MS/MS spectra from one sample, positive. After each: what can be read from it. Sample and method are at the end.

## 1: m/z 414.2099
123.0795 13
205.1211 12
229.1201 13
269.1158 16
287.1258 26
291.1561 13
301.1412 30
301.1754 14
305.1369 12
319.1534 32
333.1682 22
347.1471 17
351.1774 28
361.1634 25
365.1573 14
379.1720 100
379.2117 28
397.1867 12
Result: Fragments: 361.1634 C20H25O6+, 319.1534 C18H23O5+, 301.1412 C18H21O4+, 287.1258 C17H19O4+. Ion formula probably C20H32NO8+. Retention time: 7.4 min.

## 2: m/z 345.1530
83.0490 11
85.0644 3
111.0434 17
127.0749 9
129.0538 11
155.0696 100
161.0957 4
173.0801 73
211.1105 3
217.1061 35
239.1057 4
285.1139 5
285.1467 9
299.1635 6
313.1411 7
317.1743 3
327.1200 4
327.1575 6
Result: Possibly a dimer of the ion at 173.0801. Tentative formulas, best first: C16H25O8+, score 0.75. The first would be C16H24O8 as [M+H]+. If C16H25O8+: main product ions: 217.1061 C10H17O5+, 173.0801 C8H13O4+, 155.0696 C8H11O3+, 129.0538 C6H9O3+, 111.0434 C6H7O2+, 83.0490 C5H7O+. Retention time: 7.5 min.

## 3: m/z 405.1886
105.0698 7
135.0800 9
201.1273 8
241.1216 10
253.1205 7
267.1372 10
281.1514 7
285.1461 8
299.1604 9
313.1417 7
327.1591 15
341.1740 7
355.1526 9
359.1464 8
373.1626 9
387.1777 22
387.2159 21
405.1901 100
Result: Neutral losses: H2O to 387.1777, CH4O to 373.1626, C2H6O to 359.1464, CH2O2 + H2O to 341.1740. Fragment formulas: 387.1777 C22H27O6+, 373.1626 C21H25O6+, 355.1526 C21H23O5+, 267.1372 C18H19O2+, 241.1216 C16H17O2+, 135.0800 C9H11O+. C22H29O7+; most likely C22H28O7 as [M+H]+. No structure assigned. Likely class: Prenol lipids. (p = 0.83). Retention time: 7.6 min.

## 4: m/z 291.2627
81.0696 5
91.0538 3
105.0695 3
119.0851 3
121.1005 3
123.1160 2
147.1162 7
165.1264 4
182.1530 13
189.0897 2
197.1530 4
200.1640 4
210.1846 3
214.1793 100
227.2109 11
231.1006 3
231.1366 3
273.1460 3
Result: Tentative formulas, best first: C15H35N2O3+, score 0.13. Retention time: 7.6 min.

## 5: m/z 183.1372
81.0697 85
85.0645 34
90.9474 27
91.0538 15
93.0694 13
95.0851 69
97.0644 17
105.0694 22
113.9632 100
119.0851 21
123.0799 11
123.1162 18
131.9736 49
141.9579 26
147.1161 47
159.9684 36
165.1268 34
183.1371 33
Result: Neutral losses: H2O to 165.1268, 2 H2O to 147.1161, C2H4O2 to 123.1162. C11H19O2+; most likely C11H18O2 as [M+H]+. No structure assigned. (p = 0.74). Retention time: 7.6 min.

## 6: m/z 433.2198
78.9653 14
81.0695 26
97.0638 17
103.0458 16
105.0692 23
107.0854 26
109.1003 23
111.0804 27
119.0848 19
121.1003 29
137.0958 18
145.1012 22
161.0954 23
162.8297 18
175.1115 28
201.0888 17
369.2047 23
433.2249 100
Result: Neutral losses: CH2O2 + H2O to 369.2047. Main product ions: 175.1115 C12H15O+, 121.1003 C9H13+. Ion formula probably C24H33O7+. (p = 0.70). Retention time: 7.8 min.

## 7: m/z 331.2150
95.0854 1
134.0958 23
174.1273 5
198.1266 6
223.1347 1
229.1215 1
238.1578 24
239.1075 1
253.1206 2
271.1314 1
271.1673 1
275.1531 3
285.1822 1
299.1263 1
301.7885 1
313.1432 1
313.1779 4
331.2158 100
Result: Neutral losses: C4H8 to 275.1531. C23H27N2+; most likely C23H26N2 as [M+H]+. No structure assigned. (p = 0.88). Retention time: 7.9 min.

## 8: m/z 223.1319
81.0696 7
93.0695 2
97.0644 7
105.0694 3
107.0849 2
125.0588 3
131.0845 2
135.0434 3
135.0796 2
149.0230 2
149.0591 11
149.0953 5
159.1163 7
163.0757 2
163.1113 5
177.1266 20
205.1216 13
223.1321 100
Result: Neutral losses: H2O to 205.1216, CH2O2 to 177.1266, C2H4O2 to 163.1113, CH2O2 + H2O to 159.1163. Ion formula probably C13H19O3+. This scan alone may not settle the call. (p = 0.89). Retention time: 8.0 min.

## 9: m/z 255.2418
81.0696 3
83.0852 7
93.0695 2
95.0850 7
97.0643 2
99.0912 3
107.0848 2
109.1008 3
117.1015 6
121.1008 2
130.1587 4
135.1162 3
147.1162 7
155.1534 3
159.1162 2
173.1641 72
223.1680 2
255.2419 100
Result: Fragments: 173.1641 C9H21N2O+, 95.0850 C7H11+, 83.0852 C6H11+. C15H31N2O+; most likely C15H30N2O as [M+H]+. No structure assigned. Likely class: Organonitrogen compounds. (p = 0.71). Retention time: 8.3 min.
Ranked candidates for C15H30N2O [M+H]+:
21% cyclohexyl N,N-dibutylcarbamimidate, CCCCN(CCCC)C(=N)OC1CCCCC1
79% something else

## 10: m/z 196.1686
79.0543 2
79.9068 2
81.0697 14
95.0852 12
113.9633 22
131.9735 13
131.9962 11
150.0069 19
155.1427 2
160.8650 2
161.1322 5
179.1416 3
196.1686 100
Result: Neutral losses: NH3 to 179.1416, H2O + NH3 to 161.1322. Assigned ions: 179.1416 C12H19O+, 161.1322 C12H17+, 155.1427 C10H19O+, 95.0852 C7H11+, 81.0697 C6H9+, 79.0543 C6H7+. Ion formula probably C12H22NO+. Retention time: 8.5 min.

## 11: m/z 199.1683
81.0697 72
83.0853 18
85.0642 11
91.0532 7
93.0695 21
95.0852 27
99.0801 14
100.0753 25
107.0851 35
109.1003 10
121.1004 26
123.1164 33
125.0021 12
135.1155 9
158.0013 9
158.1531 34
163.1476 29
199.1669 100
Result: Neutral losses: 2 H2O to 163.1476. Low-mass fragments fit 158.1531 C9H20NO+, 123.1164 C9H15+, 109.1003 C8H13+, 99.0801 C6H11O+, 95.0852 C7H11+, 85.0642 C5H9O+, 83.0853 C6H11+, 81.0697 C6H9+. Retention time: 8.6 min.

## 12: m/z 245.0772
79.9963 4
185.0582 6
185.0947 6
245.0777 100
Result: Ion formula probably C12H14NaO4+. Retention time: 8.9 min.

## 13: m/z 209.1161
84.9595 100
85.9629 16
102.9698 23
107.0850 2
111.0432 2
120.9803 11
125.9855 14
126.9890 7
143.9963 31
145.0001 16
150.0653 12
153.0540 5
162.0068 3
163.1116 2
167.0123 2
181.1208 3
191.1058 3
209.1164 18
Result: Composition C12H17O3+; not identified further. This scan alone may not settle the call. Much of the strong signal is not assigned to this ion. Retention time: 9.2 min.

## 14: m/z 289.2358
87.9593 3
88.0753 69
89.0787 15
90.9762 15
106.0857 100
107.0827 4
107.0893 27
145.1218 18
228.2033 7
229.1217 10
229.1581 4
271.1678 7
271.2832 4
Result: Composition C16H33O4+; not identified further. Retention time: 9.3 min.

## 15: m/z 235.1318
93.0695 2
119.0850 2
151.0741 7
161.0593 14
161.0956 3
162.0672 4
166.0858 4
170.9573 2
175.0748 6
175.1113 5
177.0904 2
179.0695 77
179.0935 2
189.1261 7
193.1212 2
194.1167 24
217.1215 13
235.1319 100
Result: Neutral losses: H2O to 217.1215, C4H8 to 179.0695. Fragment formulas: 217.1215 C14H17O2+, 189.1261 C13H17O+, 179.0695 C10H11O3+, 175.0748 C11H11O2+, 161.0593 C10H9O2+, 151.0741 C9H11O2+. C14H19O3+; most likely C14H18O3 as [M+H]+. No structure assigned. (p = 0.71). Retention time: 9.4 min.

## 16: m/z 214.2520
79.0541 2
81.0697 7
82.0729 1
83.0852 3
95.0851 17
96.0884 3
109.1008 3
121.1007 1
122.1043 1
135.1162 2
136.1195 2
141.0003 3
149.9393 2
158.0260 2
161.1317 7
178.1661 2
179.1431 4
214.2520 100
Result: Ion formula probably C14H32N+. Retention time: 9.5 min.

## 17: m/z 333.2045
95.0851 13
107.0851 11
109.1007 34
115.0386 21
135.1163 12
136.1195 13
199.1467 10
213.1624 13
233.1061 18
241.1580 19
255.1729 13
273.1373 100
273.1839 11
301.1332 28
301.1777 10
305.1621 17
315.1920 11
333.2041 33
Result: Neutral losses: C2H4O2 to 273.1839. Fragments: 241.1580 C17H21O+, 115.0386 C5H7O3+, 109.1007 C8H13+, 95.0851 C7H11+. Composition C20H29O4+; not identified further. Retention time: 9.6 min.

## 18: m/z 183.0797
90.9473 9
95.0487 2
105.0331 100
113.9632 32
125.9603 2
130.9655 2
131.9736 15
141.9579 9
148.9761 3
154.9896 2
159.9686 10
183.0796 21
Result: Neutral losses: C6H6 to 105.0331. [M+H]+ of C13H10O, probably Benzophenone, O=C(c1ccccc1)c1ccccc1. (p = 0.80). Retention time: 9.6 min.
Ranked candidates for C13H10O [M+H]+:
80% Benzophenone, O=C(c1ccccc1)c1ccccc1
20% something else

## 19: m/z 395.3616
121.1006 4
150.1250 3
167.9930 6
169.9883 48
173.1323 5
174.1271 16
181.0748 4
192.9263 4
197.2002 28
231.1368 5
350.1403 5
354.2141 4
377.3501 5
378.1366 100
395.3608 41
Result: Ion formula probably C24H47N2O2+. This scan alone may not settle the call. Much of the strong signal is not assigned to this ion. Retention time: 10.0 min.

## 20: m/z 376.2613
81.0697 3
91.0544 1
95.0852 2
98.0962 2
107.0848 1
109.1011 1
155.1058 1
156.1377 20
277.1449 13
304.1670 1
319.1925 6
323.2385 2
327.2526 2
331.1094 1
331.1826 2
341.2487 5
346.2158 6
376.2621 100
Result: Tentative formulas, best first: C26H34NO+, score 0.68. The first would be C26H33NO as [M+H]+. If C26H34NO+: main product ions: 346.2158 C24H28NO+, 156.1377 C9H18NO+, 98.0962 C6H12N+, 81.0697 C6H9+. Retention time: 10.0 min.

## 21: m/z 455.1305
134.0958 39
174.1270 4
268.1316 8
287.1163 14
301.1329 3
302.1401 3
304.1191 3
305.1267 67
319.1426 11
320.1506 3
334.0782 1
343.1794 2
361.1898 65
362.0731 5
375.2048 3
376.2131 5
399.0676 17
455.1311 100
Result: Neutral losses: C4H8 to 399.0676. Low-mass fragments fit 174.1270 C12H16N+, 134.0958 C9H12N+. Retention time: 10.1 min.

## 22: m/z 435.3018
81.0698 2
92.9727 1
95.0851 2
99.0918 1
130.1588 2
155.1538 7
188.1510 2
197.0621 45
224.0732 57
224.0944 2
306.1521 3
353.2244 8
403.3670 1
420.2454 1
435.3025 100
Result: Low-mass fragments fit 155.1538 C9H19N2+. Tentative formulas, best first: C25H43N2O2S+, score 0.22. Retention time: 10.2 min.

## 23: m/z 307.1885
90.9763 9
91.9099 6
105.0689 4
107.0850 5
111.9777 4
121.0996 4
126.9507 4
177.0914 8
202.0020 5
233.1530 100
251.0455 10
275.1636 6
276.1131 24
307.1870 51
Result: Low-mass fragments fit 107.0850 C8H11+. Tentative formulas, best first: C18H27O4+, score 0.39. Retention time: 10.2 min.

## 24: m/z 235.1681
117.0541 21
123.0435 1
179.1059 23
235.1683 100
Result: Neutral losses: C4H8 to 179.1059. Peaks explained: 179.1059 C11H15O2+, 123.0435 C7H7O2+. C15H23O2+; most likely C15H22O2 as [M+H]+. No structure assigned. (p = 0.81). Retention time: 10.3 min.
Ranked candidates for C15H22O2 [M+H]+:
26% 3,5-Ditert-butyl-4-hydroxybenzaldehyde, CC(C)(C)c1cc(C=O)cc(C(C)(C)C)c1O
74% something else

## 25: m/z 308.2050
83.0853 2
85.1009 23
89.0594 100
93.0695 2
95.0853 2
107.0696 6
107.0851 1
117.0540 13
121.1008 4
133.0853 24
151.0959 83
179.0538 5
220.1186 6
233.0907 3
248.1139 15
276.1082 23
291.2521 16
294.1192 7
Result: Low-mass fragments fit 151.0959 C6H15O4+, 133.0853 C6H13O3+, 117.0540 C5H9O3+, 107.0696 C4H11O3+, 89.0594 C4H9O2+, 85.1009 C6H13+. Tentative formulas, best first: C14H30NO6+, score 0.43. Retention time: 10.3 min.

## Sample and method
Source given for the study: environmental samples
Instrument: Q Exactive
Run details: setting: Amazon rain-forest soil; material: soil dissolved organic matter; extract: solid phase extraction (PPL), methanol; method: C18 reverse phase, positive mode, Q Exactive
Dataset: Soil DOM
Tags: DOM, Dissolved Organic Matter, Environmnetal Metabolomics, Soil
